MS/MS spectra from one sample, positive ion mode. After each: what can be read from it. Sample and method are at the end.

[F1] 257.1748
strong (>30%): 165.091 207.138 [C13H19O2+] 225.149 [C13H21O3+] 225.112 179.143 [C12H19O+]
medium (5-30%): 137.096 [C9H13O+] 109.101 [C8H13+] 239.165 [C14H23O3+] 161.133 [C12H17+] 119.086 [C9H11+] 197.117 [C11H17O3+] 147.117 [C11H15+] 179.107 [C11H15O2+] 169.122 [C10H17O2+] 193.086 165.128 [C11H17O+] 95.086 [C7H11+] 127.075 [C7H11O2+] 109.065 [C7H9O+] 197.096 71.049 [C4H7O+] 123.080 [C8H11O+]
What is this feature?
Ion C14H25O4+, likely [M+H]+ of C14H24O4; structure open. (p = 0.86). Eluted at 1063 s.

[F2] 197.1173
strong (>30%): 147.117 121.101 [C9H13+] 81.070 [C6H9+] 123.117 [C9H15+] 165.128 151.112 [C10H15O+] 95.086 [C7H11+] 119.086 [C9H11+] 105.070 [C8H9+]
medium (5-30%): 107.086 [C8H11+] 179.143 179.107 [C11H15O2+] 67.054 [C5H7+] 123.081 [C8H11O+] 161.133 133.101 [C10H13+] 137.133 97.065 [C6H9O+] 93.070 [C7H9+] 109.101 [C8H13+] 109.065 [C7H9O+] 91.054 [C7H7+]
Which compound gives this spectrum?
Composition C11H17O3+; not identified further. (p = 1.00). Eluted at 1048 s.

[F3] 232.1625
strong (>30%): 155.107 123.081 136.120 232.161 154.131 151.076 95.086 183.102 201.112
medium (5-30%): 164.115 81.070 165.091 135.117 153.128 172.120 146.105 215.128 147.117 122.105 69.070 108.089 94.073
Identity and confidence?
[M+H]+ of C12H22O4; a weak lead is 11-methoxy-11-oxoundecanoic acid, COC(=O)CCCCCCCCCC(=O)O or something close to it. What was isolated is the M+1 isotope of that ion. (p = 0.50). Eluted at 1065 s.

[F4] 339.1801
strong (>30%): 289.180 271.170 307.154 [C17H23O5+] 289.143 [C17H21O4+] 261.149 [C16H21O3+] 247.133 [C15H19O3+] 159.080 [C11H11O+] 233.154 [C15H21O2+] 229.123 [C15H17O2+] 279.159 [C16H23O4+] 247.097 339.175 321.169 [C18H25O5+] 187.112 [C13H15O+]
medium (5-30%): 275.128 [C16H19O4+] 201.091 279.123 [C15H19O5+] 219.102 [C13H15O3+] 201.127 [C14H17O+] 219.138 [C14H19O2+] 191.107 [C12H15O2+] 119.086 [C9H11+]
Annotation?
Ion C18H27O6+, likely [M+H]+ of C18H26O6; structure open. (p = 0.73). Eluted at 1037 s.

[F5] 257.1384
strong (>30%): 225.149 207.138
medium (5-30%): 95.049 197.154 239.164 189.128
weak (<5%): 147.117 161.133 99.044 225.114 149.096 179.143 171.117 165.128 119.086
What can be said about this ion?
Best ion formula, uncertain: C13H21O5+. Eluted at 1042 s.

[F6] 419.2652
strong (>30%): 137.046 [C5H5N4O+]
medium (5-30%): 419.266 [C22H35N4O4+ (precursor)] 387.180 341.175 327.158 369.171 401.196 309.149
weak (<5%): 359.185 267.138 107.086 [C8H11+] 327.123 281.118 281.154 159.117 359.150 313.143 253.122 345.170 299.165 225.127 251.201
Which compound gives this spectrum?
Best ion formula, uncertain: C22H35N4O4+. (p = 0.64). Eluted at 1073 s.

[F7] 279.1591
strong (>30%): 149.023 [C8H5O3+] 279.159 [C16H23O4+ (precursor)]
medium (5-30%): 247.133 [C15H19O3+] 219.138 [C14H19O2+] 201.127 [C14H17O+] 205.086 [C12H13O3+] 219.101 [C13H15O3+] 223.096 [C12H15O4+] 261.149 [C16H21O3+] 173.133 [C13H17+] 247.097 159.117 [C12H15+] 229.122 [C15H17O2+] 159.081 [C11H11O+] 57.070 [C4H9+] 145.101 [C11H13+] 177.091 [C11H13O2+] 205.123 [C13H17O2+] 187.112 [C13H15O+] 191.107 [C12H15O2+]
weak (<5%): 233.154 [C15H21O2+] 173.096 [C12H13O+]
Best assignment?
Likely Dibutyl phthalate, CCCCOC(=O)c1ccccc1C(=O)OCCCC or a close isomer (C16H22O4, [M+H]+). (p = 0.80). Eluted at 1065 s.
Candidates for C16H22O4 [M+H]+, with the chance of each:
  0.45 Dibutyl phthalate, CCCCOC(=O)c1ccccc1C(=O)OCCCC
  0.11 Diisobutyl phthalate, CC(C)COC(=O)c1ccccc1C(=O)OCC(C)C
  0.06 Dibutyl terephthalate, CCCCOC(=O)c1ccc(C(=O)OCCCC)cc1
  0.04 bis(2-methylpropyl) benzene-1,4-dicarboxylate, CC(C)COC(=O)c1ccc(C(=O)OCC(C)C)cc1
  0.03 di-sec-butyl phthalate, CCC(C)OC(=O)c1ccccc1C(=O)OC(C)CC
  0.31 none of these

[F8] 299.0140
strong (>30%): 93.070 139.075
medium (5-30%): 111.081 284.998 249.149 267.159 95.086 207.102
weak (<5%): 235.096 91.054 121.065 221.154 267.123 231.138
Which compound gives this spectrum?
Formula candidates: C13H12ClO4S+ 0.50; C10H12BrN4O2+ 0.09. If right, neutral C13H11ClO4S, [M+H]+. If C13H12ClO4S+: fragments: 284.998 C12H10ClO4S+, 93.070 C7H9+. Eluted at 1044 s.

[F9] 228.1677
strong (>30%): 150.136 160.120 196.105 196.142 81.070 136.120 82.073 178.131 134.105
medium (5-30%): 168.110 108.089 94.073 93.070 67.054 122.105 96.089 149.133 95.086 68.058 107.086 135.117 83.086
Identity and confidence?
Composition C13H23O3+; not identified further. What was isolated is the M+1 isotope of that ion. Eluted at 1066 s.

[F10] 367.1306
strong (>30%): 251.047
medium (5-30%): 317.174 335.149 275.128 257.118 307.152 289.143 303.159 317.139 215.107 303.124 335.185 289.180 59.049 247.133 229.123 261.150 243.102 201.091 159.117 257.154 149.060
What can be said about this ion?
Probably not a sample metabolite as such: calcium adduct ion, CaC16H25NO6+. (p = 0.59). Eluted at 1073 s.

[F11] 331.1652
strong (>30%): 229.134 [C14H17N2O+] 303.171 [C17H23N2O3+] 271.145 [C16H19N2O2+] 257.129 [C15H17N2O2+]
medium (5-30%): 299.140 331.165 [C18H23N2O4+ (precursor)] 255.149 [C16H19N2O+] 166.086 [C9H12NO2+]
weak (<5%): 225.128 257.154 313.178 98.984 271.168 211.112
Annotation?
Ion C18H23N2O4+, likely [M+H]+ of C18H22N2O4; structure open. (p = 0.85). Eluted at 1042 s.
Candidates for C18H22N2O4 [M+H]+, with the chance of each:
  0.30 CCC1=C(C)C(=O)NC1=Cc1[nH]c(C=O)c(CCC(=O)OC)c1C
  0.05 CCC1=C(C)C(=Cc2[nH]c(C=O)c(CCC(=O)OC)c2C)NC1=O
  0.65 none of these

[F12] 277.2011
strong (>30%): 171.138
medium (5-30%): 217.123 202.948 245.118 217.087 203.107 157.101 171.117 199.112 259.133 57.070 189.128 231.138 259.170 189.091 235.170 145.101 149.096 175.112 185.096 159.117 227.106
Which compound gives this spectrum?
Composition C14H29O5+; not identified further. A better scan would help confirm this. Eluted at 1048 s.

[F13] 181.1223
strong (>30%): 181.122 [C11H17O2+ (precursor)]
medium (5-30%): 121.101 [C9H13+] 135.117 [C10H15+] 163.112 [C11H15O+] 139.039 93.070 [C7H9+] 107.086 [C8H11+] 153.128 [C10H17O+] 145.101 [C11H13+] 83.049 [C5H7O+] 97.065 [C6H9O+] 81.070 [C6H9+] 67.054 [C5H7+] 79.054 [C6H7+] 95.086 [C7H11+] 111.081 [C7H11O+]
weak (<5%): 119.086 [C9H11+] 121.065 [C8H9O+] 55.018 [C3H3O+] 95.049 [C6H7O+] 125.060 [C7H9O2+] 107.049 [C7H7O+]
Identity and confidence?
[M+H]+ of C11H16O2, probably Dihydroactinidiolide, CC1(C)CCCC2(C)OC(=O)C=C12. (p = 0.80). Eluted at 1053 s.
Candidates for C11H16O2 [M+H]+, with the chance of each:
  0.80 Dihydroactinidiolide, CC1(C)CCCC2(C)OC(=O)C=C12
  0.20 none of these

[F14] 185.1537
strong (>30%): 125.096 [C8H13O+] 153.091 135.117 [C10H15+] 153.128 [C10H17O+] 69.070 [C5H9+] 107.086 [C8H11+]
medium (5-30%): 97.065 [C6H9O+] 93.070 [C7H9+] 83.086 [C6H11+] 111.081 [C7H11O+] 95.086 [C7H11+] 109.101 [C8H13+] 111.044 167.107 81.070 [C6H9+] 185.154 [C11H21O2+ (precursor)] 111.117 [C8H15+] 121.101 [C9H13+] 79.054 [C6H7+] 139.112 [C9H15O+] 125.060 97.101 [C7H13+]
What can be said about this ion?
Ion C11H21O2+, likely [M+H]+ of C11H20O2; structure open. (p = 0.90). Eluted at 1055 s.

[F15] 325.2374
strong (>30%): 275.201 [C18H27O2+] 289.216 [C19H29O2+] 293.138 247.133 233.117 159.117 [C12H15+] 205.123 147.117 [C11H15+] 265.143 187.112 145.101 [C11H13+]
medium (5-30%): 119.086 [C9H11+] 121.101 [C9H13+] 215.107 133.101 [C10H13+] 163.112 [C11H15O+] 107.086 [C8H11+] 275.127 261.112 149.096 [C10H13O+] 111.081 [C7H11O+] 173.096 [C12H13O+]
What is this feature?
Ion C19H33O4+, likely [M+H]+ of C19H32O4; structure open. (p = 0.82). Eluted at 1053 s.

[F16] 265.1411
strong (>30%): 265.142 [C13H22NaO4+ (precursor)]
medium (5-30%): 205.123 [C13H17O2+] 233.118 247.170 145.101 [C11H13+] 219.138 187.112 [C13H15O+] 205.086 159.117 [C12H15+] 247.133 173.096 [C12H13O+] 161.096 [C11H13O+] 191.107 [C12H15O2+] 233.081 177.091 [C11H13O2+] 123.081 [C8H11O+] 163.112 [C11H15O+] 187.148 215.106 119.086 [C9H11+] 233.154 177.128 [C12H17O+]
What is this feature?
Best ion formula, uncertain: C13H22NaO4+. (p = 0.68). Eluted at 1066 s.

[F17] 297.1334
strong (>30%): 237.112 [C13H17O4+] 205.086 [C12H13O3+] 221.117 [C13H17O3+] 173.060 265.144 265.108 [C14H17O5+]
medium (5-30%): 109.101 [C8H13+] 152.120 151.112 [C10H15O+] 219.138 [C14H19O2+] 237.149 189.091 [C12H13O2+] 177.091 [C11H13O2+] 205.123 [C13H17O2+] 247.133 133.101 [C10H13+] 187.112 [C13H15O+] 111.081 [C7H11O+] 161.096 [C11H13O+] 191.107 [C12H15O2+] 233.117 [C14H17O3+] 247.169
What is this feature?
Ion C15H21O6+, likely [M+H]+ of C15H20O6; structure open. (p = 0.85). Eluted at 1056 s.

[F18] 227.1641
strong (>30%): 149.133 [C11H17+] 81.070 [C6H9+] 195.102 159.117 [C12H15+] 93.070 [C7H9+] 195.138 [C12H19O2+] 135.117 [C10H15+] 107.086 [C8H11+] 67.054 [C5H7+]
medium (5-30%): 133.101 [C10H13+] 177.128 [C12H17O+] 167.107 [C10H15O2+] 95.086 [C7H11+] 121.101 [C9H13+] 131.086 [C10H11+] 79.054 [C6H7+] 83.086 [C6H11+] 111.081 [C7H11O+] 117.070 [C9H9+] 69.070 [C5H9+] 97.065 [C6H9O+] 91.054 [C7H7+]
What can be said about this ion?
Ion C13H23O3+, likely [M+H]+ of C13H22O3; structure open. Likely class: Fatty Acyls. (p = 0.76). Eluted at 1067 s.

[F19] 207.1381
strong (>30%): 207.138 [C13H19O2+ (precursor)] 175.076 189.128 [C13H17O+] 147.117 [C11H15+] 161.133 [C12H17+]
medium (5-30%): 179.107 [C11H15O2+] 133.101 [C10H13+] 147.081 [C10H11O+] 119.086 [C9H11+] 165.128 [C11H17O+] 179.143 [C12H19O+] 171.117 [C13H15+] 107.086 [C8H11+] 151.076 [C9H11O2+] 123.117 [C9H15+] 161.096 [C11H13O+] 105.070 [C8H9+] 123.081 [C8H11O+] 147.044 85.028 [C4H5O2+] 93.070 [C7H9+] 95.086 [C7H11+]
Best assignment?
Composition C13H19O2+; not identified further. (p = 1.00). Eluted at 1072 s.

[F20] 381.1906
strong (>30%): 363.217 335.222 317.211 349.164 [C19H25O6+] 331.154 [C19H23O5+] 303.159 [C18H23O4+]
medium (5-30%): 289.144 [C17H21O4+] 271.133 [C17H19O3+] 381.189 [C20H29O7+ (precursor)] 317.139 [C18H21O5+] 201.127 [C14H17O+] 215.107 [C14H15O2+] 243.138 [C16H19O2+] 285.185 [C19H25O2+] 229.123 [C15H17O2+] 289.107 261.149 [C16H21O3+] 243.102 261.113 [C15H17O4+] 303.195 [C19H27O3+] 285.148 [C18H21O3+] 307.153 [C17H23O5+]
Annotation?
Ion C20H29O7+, likely [M+H]+ of C20H28O7; structure open. (p = 0.84). Eluted at 1033 s.

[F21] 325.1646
strong (>30%): 293.139 [C16H21O5+] 223.097 [C12H15O4+] 275.201 233.117 [C14H17O3+] 247.134 [C15H19O3+] 265.144 [C15H21O4+] 205.123 [C13H17O2+] 187.112 [C13H15O+] 205.086 [C12H13O3+] 215.107 [C14H15O2+] 275.128 [C16H19O4+] 159.117 [C12H15+] 275.165 261.113 [C15H17O4+] 177.091 [C11H13O2+] 191.107 [C12H15O2+] 107.086 [C8H11+] 219.138 [C14H19O2+] 145.101 [C11H13+] 57.070 [C4H9+] 133.101 [C10H13+] 121.101 [C9H13+]
Annotation?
Ion C17H25O6+, likely [M+H]+ of C17H24O6; structure open. (p = 0.86). Eluted at 1055 s.

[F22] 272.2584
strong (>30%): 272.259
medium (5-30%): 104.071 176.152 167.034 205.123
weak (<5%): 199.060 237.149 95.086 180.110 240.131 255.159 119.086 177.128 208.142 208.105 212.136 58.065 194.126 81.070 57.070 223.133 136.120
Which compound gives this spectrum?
Best ion formula, uncertain: C16H34NO2+. Eluted at 1039 s.

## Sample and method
Source given for the study: environmental samples
Preparation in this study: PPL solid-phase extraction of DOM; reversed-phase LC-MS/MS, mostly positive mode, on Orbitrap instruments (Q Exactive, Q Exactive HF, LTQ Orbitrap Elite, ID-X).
Material: algae extract 45% in marine DOM
Method: laboratory 24
Extract: PPL solid-phase extraction
Dataset: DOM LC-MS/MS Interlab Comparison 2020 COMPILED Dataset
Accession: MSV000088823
